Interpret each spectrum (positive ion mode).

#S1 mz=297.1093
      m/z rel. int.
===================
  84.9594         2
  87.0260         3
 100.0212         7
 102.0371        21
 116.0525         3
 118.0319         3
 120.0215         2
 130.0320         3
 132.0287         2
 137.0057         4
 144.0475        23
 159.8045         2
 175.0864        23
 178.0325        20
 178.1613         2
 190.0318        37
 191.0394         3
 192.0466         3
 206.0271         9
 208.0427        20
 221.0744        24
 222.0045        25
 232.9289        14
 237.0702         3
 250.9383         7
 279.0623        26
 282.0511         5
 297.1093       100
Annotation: The ion is C16H18NaO4+. This ion alone may not settle the call. Much of the strong signal is not assigned to this ion. RT = 4.6 min

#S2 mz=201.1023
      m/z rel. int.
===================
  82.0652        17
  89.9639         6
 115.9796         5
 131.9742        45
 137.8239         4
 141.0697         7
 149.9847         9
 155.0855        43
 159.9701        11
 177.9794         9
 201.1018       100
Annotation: Tentative composition C12H13N2O+. Possibly formed in the source. RT = 4.6 min

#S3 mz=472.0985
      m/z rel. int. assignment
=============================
  92.8570         2
 137.0050        28 C7H5OS+
 190.0327         4
 194.8112         2
 203.0563         2
 205.0428        52 C10H9N2OS+
 208.0426       100 C10H10NO2S+
 222.0583        17 C11H12NO2S+
 227.7500         2
 234.0452        17
 278.8673         2
 357.3511         2
 366.1451         3
 384.0706         2
 412.0780         3
 440.0741        21 C21H18N3O4S2+ (CH4O lost)
Annotation: Tentative composition C22H22N3O5S2+. (p = 0.64). RT = 4.6 min

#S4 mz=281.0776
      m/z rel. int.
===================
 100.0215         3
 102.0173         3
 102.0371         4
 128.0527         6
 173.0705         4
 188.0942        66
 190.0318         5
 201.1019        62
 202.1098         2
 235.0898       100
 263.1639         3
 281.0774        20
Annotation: Formula candidates: C13H17N2OS2+ (92% of fragment height). If right, neutral C13H16N2OS2, [M+H]+. Assuming C13H17N2OS2+: assigned ions: 235.0898 C12H15N2OS+, 201.1019 C12H13N2O+, 190.0318 C10H8NOS+, 173.0705 C10H9N2O+, 128.0527 C6H10NS+, 102.0371 C4H8NS+. RT = 4.6 min

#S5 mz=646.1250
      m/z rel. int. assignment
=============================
 173.0708        63 C10H9N2O+
 176.0162         4 C9H6NOS+
 207.0589        59 C10H11N2OS+
 222.0010         5
 222.0219       100 C10H8NO3S+
 259.2392         2
 275.3360         2
 328.7589         3
 408.0460        51
 459.0958         2
 612.2235         3
Annotation: Tentative composition C31H28N5O5S3+. This ion alone may not settle the call. (p = 0.56). RT = 4.6 min

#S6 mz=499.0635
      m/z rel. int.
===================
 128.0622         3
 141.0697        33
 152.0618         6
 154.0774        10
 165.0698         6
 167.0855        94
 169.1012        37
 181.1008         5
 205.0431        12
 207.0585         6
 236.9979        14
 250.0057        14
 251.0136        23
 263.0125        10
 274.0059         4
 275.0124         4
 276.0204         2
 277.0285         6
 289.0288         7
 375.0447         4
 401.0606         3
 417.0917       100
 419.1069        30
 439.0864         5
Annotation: Losses from the precursor: SO3 to 419.1069. Low-mass fragments fit 169.1012 C13H13+, 141.0697 C11H9+. RT = 4.6 min

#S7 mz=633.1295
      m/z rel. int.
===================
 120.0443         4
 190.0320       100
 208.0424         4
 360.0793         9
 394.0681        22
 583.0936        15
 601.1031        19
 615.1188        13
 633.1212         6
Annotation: Losses from the precursor: H2O to 615.1188, CH4O to 601.1031. RT = 4.6 min

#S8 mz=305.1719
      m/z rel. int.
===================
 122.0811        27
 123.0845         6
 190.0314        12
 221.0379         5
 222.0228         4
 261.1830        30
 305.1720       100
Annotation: The ion is C16H26NaO4+. This ion alone may not settle the call. RT = 4.7 min

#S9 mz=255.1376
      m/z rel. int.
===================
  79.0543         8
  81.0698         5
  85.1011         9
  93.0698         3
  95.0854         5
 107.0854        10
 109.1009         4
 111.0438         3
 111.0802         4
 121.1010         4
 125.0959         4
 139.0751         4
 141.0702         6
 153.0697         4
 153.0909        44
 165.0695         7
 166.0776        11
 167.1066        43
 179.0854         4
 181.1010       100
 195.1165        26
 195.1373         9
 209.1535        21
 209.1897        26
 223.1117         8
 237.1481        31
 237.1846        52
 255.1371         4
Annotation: Losses from the precursor: C2H4O2 to 195.1165. Low-mass fragments fit 141.0702 C11H9+, 107.0854 C8H11+, 85.1011 C6H13+, 81.0698 C6H9+, 79.0543 C6H7+. RT = 4.7 min

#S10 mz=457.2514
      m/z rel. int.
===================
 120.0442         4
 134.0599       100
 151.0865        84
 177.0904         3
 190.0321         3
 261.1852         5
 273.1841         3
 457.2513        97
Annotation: Formula candidates: C26H37N2O3S+ (100% of fragment height). If right, neutral C26H36N2O3S, [M+H]+. Assuming C26H37N2O3S+: main product ions: 261.1852 C17H25O2+, 151.0865 C8H11N2O+, 134.0599 C8H8NO+. RT = 4.7 min

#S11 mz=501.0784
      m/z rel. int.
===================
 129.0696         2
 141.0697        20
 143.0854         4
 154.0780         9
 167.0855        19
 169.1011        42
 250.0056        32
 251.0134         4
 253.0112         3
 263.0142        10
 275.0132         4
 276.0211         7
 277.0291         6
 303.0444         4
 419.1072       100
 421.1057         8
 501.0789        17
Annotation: Formula candidates: C23H21N2O7S2+ (100% of fragment height). Low-mass fragments fit 169.1011 C13H13+, 141.0697 C11H9+. RT = 4.7 min

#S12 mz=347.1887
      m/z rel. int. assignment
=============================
  93.0699         3
  95.0853         2
  97.0284        12 C5H5O2+
 107.0856         2
 121.1012         3
 125.0595         3
 139.1114         3
 149.0964         4
 155.1068         4
 167.1066        54 C10H15O2+
 181.1222         6 C11H17O2+
 185.1171        23 C10H17O3+
 195.1381         5 C12H19O2+
 247.2055         3
 265.2159       100 C17H29O2+ (H2O3S lost)
Annotation: Tentative composition C17H31O5S+. (p = 0.55). RT = 4.7 min

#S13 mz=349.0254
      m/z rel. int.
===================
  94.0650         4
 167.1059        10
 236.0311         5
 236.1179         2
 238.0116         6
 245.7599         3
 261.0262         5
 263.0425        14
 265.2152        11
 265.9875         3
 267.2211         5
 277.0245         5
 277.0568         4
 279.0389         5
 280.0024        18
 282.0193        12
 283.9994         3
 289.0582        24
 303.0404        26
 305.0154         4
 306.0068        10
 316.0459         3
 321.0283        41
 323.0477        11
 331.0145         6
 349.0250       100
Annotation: Losses from the precursor: H2O to 331.0145. Low-mass fragments fit 94.0650 C6H8N+. RT = 4.7 min

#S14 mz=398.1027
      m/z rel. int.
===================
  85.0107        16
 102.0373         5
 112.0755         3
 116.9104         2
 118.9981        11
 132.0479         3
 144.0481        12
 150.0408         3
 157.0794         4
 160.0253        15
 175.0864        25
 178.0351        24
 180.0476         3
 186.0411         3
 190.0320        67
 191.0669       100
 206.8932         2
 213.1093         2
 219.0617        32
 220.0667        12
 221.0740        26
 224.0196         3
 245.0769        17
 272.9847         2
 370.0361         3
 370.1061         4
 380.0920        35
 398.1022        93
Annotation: Formula candidates: C16H20N3O7S+ (91% of fragment height). Losses from the precursor: H2O to 380.0920. RT = 4.8 min

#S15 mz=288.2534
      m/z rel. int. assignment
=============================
  81.0699         6   C6H9+
  83.0856        18  C6H11+
  88.0758         6
  93.0698        14   C7H9+
  95.0855        79  C7H11+
  97.0648        17  C6H9O+
  97.1011         2
 106.0862         9
 107.0854        31  C8H11+
 109.1011        41  C8H13+
 111.0802         6 C7H11O+
 119.0853         2
 121.1010        25  C9H13+
 125.0959        13 C8H13O+
 135.1167       100 C10H15+
 149.1323         8 C11H17+
 151.1480         3
 153.1273        42 C10H17O+
 167.1432         5
 191.1796        21 C14H23+ (C2H11NO3 lost)
 209.1897        12 C14H25O+ (C2H9NO2 lost)
Annotation: C16H34NO3+; most likely C16H30O3 as [M+NH4]+. No structure assigned. (p = 0.85). RT = 4.8 min.
Ranked candidates for C16H30O3 [M+NH4]+: 7-(2-hydroxyethoxy)-2,4,7,9-tetramethyldec-5-yn-4-ol, CC(C)CC(C)(O)C#CC(C)(CC(C)C)OCCO (17%); not listed (83%)

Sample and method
Organism or sample type: Pseudomonas
MS platform: Q Exactive
Study design: Bioactivity-guided fractionation of a crude Pseudomonas extract. The extract was separated by solid-phase extraction steps and numbered fractions, which were analysed by LC-MS/MS.
Preparation in this study: Crude Pseudomonas extract fractionated by SPE (20-100%) and numbered chromatographic fractions; LC-MS/MS on a Q Exactive.
This injection: fraction: 7
Data set: Fractions Pseudomonas
Repository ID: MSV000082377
